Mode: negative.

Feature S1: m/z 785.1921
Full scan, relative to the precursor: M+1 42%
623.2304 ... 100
Ion formula C37H37O19-; adduct and structure open. This scan alone may not settle the call. Some main peaks are unassigned, so the spectrum may be mixed. Retention 2670 s. Collision energy 35.

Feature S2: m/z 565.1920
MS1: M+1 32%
339.2343 ... 100
327.1965 ... 51 = C21H27O3-
356.8062 ... 38
547.6636 ... 26
505.4380 ... 23
361.3613 ... 22
270.0473 ... 20
518.6321 ... 16
519.4765 ... 14
269.2118 ... 13
403.4011 ... 9
528.4194 ... 9
427.2106 ... 8
420.4290 ... 7
523.1395 ... 7
503.5358 ... 5
271.1660 ... 5
547.0554 ... 5
313.2304 ... 5
546.1899 ... 5
283.1547 ... 4
521.2786 ... 4
311.7615 ... 3
529.3067 ... 3
489.5529 ... 3
252.9420 ... 3
431.2351 ... 2
303.9345 ... 2
Ion formula probably C27H33O13-. Retention 2624 s. Collision energy 35.

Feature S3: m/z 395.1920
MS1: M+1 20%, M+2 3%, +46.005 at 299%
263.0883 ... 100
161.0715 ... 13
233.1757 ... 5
Ion formula probably C17H31O10-. This scan alone may not settle the call. Some main peaks are unassigned, so the spectrum may be mixed. Retention 2678 s. Collision energy 35.

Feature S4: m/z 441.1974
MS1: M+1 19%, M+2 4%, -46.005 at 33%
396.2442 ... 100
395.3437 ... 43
Ion formula probably C18H33O12-. Another ion of the same compound would help confirm this. Some main peaks are unassigned, so the spectrum may be mixed. Retention 2679 s. Collision energy 35.

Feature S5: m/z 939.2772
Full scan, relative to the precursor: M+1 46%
469.2375 ... 100 = C31H33O4-
895.3145 ... 7
325.1436 ... 6 = C20H21O4-
367.2921 ... 2
Ion formula probably C42H51O24-. This scan alone may not settle the call. Retention 2700 s. Collision energy 35.

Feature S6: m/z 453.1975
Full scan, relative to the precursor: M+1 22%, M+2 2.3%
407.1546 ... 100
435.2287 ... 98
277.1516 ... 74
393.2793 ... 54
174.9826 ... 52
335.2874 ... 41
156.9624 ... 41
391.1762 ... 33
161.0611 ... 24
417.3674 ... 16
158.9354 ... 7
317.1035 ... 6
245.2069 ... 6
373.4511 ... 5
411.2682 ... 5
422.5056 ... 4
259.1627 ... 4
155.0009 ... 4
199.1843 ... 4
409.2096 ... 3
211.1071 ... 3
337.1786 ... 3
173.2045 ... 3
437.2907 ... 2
Ion formula probably C19H33O12-. This scan alone may not settle the call. Some main peaks are unassigned, so the spectrum may be mixed. Retention 2650 s. Collision energy 35.

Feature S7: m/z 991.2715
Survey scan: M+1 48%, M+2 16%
563.2137 ... 100 = C28H35O12-
815.6409 ... 4
814.4657 ... 4
C45H51O25-; most likely C43H48O23 as [M+CH3COO]-. No structure assigned. Retention 2747 s. Collision energy 35.
Candidates, with the chance of each: COc1cc(C=CC(=O)OCC2OC(OC3C(Oc4c(-c5ccc(O)cc5)oc5cc(OC6OC(C)C(O)C(O)C6O)cc(O)c5c4=O)OC(CO)C(O)C3O)C(O)C(O)C2O)ccc1O as [M+CH3COO]- (in silico), p=7%; COc1cc(C=CC(=O)OC2C(C)OC(OC3C(Oc4c(-c5ccc(O)c(O)c5)oc5cc(O)cc(O)c5c4=O)OC(COC4OC(C)C(O)C(O)C4O)C(O)C3O)C(O)C2O)ccc1O as [M+CH3COO]-, p=5%; COc1cc(C=CC(=O)OCC2OC(OC3C(Oc4c(-c5ccc(O)cc5)oc5cc(O)cc(O)c5c4=O)OC(COC4OC(C)C(O)C(O)C4O)C(O)C3O)C(O)C(O)C2O)ccc1O as [M+CH3COO]-, p=4%; COc1cc(-c2oc3cc(OC4OC(C)C(O)C(O)C4O)cc(O)c3c(=O)c2OC2OC(CO)C(O)C(O)C2OC2OC(COC(=O)C=Cc3cc(OC)c(O)c(OC)c3)C(O)C(O)C2O)ccc1O as [M-H]-, p=4%; COc1cc(C=CC(=O)OCC2OC(OC3C(Oc4cc(O)c5c(=O)c(OC6OC(CO)C(O)C(O)C6O)c(-c6ccc(O)cc6)oc5c4)OC(C)C(O)C3O)C(O)C(O)C2O)ccc1O as [M+CH3COO]-, p=4%; none of these, p=76%

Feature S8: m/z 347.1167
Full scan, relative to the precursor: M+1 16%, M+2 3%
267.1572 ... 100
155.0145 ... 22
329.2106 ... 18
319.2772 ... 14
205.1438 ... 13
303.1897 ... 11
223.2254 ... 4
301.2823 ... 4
Ion formula C15H23O7S-; adduct and structure open. This scan alone may not settle the call. Some main peaks are unassigned, so the spectrum may be mixed. Retention 2612 s. Collision energy 35.

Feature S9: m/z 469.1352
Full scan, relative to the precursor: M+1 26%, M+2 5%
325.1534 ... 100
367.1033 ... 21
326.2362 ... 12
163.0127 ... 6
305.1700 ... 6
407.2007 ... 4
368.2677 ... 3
Ion formula C21H25O12-; adduct and structure open. This scan alone may not settle the call. Some main peaks are unassigned, so the spectrum may be mixed. Retention 2704 s. Collision energy 35.

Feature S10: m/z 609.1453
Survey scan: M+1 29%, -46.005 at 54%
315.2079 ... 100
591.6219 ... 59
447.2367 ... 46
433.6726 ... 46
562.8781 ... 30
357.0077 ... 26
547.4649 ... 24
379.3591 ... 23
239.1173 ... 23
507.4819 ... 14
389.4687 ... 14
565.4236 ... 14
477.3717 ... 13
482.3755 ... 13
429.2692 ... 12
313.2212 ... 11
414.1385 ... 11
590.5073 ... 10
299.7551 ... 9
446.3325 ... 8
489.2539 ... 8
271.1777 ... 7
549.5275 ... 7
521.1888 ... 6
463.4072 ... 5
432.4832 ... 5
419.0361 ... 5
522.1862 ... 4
Ion formula probably C27H29O16-. This scan alone may not settle the call. Some main peaks are unassigned, so the spectrum may be mixed. Retention 2719 s. Collision energy 35.

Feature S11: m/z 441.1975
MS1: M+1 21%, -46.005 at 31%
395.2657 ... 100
Ion formula probably C18H33O12-. Another ion of the same compound would help confirm this. Some main peaks are unassigned, so the spectrum may be mixed. Retention 2671 s. Collision energy 35.

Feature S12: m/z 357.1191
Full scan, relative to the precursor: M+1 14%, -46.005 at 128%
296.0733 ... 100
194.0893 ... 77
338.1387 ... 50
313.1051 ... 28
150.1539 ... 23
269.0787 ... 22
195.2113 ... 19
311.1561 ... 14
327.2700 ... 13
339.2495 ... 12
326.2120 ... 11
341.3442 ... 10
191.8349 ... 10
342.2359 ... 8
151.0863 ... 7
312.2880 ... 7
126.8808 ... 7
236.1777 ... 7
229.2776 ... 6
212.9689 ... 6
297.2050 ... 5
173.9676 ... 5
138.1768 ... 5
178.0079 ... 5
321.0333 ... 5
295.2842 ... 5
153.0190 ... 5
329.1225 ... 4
Ion formula probably C16H21O9-. Some main peaks are unassigned, so the spectrum may be mixed. Retention 2607 s. Collision energy 35.

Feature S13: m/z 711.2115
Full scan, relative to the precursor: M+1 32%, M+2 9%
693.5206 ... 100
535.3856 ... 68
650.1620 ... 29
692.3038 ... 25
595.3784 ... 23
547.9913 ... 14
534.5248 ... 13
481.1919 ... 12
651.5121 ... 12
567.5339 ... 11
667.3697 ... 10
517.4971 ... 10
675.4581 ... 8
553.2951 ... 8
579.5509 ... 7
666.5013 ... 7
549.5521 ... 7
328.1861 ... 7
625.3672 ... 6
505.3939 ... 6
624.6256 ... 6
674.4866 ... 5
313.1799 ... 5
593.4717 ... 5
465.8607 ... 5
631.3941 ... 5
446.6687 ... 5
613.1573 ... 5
Ion formula probably C32H39O18-. This scan alone may not settle the call. Some main peaks are unassigned, so the spectrum may be mixed. Retention 2601 s. Collision energy 35.

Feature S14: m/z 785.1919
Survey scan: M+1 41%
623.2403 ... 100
Ion formula C37H37O19-; adduct and structure open. This scan alone may not settle the call. Some main peaks are unassigned, so the spectrum may be mixed. Retention 2664 s. Collision energy 35.

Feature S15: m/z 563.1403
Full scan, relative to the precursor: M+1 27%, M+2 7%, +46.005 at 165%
269.0664 ... 100 = C12H13O7-
431.2461 ... 21
443.2621 ... 4
311.0881 ... 4
413.2348 ... 2
Tentatively Apiin, O=c1cc(-c2ccc(O)cc2)oc2cc(OC3OC(CO)C(O)C(O)C3OC3OCC(O)(CO)C3O)cc(O)c12 or a related isomer (C26H28O14, [M-H]-). This scan alone may not settle the call. Retention 2723 s. Collision energy 35.
Candidates for C26H28O14 [M-H]-, with the chance of each: Schaftoside, O=c1cc(-c2ccc(O)cc2)oc2c(C3OCC(O)C(O)C3O)c(O)c(C3OC(CO)C(O)C(O)C3O)c(O)c12, p=23%; Apiin, O=c1cc(-c2ccc(O)cc2)oc2cc(OC3OC(CO)C(O)C(O)C3OC3OCC(O)(CO)C3O)cc(O)c12, p=5%; none of these, p=72%

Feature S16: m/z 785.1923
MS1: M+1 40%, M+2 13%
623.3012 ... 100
Ion formula C37H37O19-; adduct and structure open. This scan alone may not settle the call. Some main peaks are unassigned, so the spectrum may be mixed. Retention 2667 s. Collision energy 35.

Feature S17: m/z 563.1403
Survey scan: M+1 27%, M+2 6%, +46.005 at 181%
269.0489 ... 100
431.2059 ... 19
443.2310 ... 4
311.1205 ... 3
Ion formula C26H27O14-; adduct and structure open. This scan alone may not settle the call. Retention 2747 s. Collision energy 35.

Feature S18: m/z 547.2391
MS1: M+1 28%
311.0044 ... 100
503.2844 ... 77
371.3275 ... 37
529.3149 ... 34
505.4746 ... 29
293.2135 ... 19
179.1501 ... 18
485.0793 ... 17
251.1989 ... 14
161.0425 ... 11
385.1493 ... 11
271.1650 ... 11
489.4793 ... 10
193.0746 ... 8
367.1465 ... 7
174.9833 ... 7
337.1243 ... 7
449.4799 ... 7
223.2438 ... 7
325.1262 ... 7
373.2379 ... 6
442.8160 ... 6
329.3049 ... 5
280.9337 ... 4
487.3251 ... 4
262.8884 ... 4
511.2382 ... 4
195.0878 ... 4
Ion formula probably C25H39O13-. This scan alone may not settle the call. Some main peaks are unassigned, so the spectrum may be mixed. Retention 2611 s. Collision energy 35.

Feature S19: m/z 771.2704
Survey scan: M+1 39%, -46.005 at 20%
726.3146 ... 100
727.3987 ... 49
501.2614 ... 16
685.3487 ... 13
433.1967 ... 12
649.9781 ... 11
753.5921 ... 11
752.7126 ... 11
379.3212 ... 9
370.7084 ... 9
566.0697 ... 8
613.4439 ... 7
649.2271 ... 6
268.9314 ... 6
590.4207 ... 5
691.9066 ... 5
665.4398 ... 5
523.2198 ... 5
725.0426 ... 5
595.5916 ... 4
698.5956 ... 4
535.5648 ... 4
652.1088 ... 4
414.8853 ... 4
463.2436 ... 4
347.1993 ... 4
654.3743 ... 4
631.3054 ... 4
Ion formula probably C35H47O19-. This scan alone may not settle the call. Some main peaks are unassigned, so the spectrum may be mixed. Retention 2604 s. Collision energy 35.

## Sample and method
Listed for the study as a whole: Petroselinum crispum, blank sample
Instrument: LTQ-FT (Thermo Fisher Scientific)
This injection: tissue: shoot; cultivar: Paramount; treatment: cultivation shelf grown; organism: Petroselinum crispum
Title: LC-MS analysis of parsley
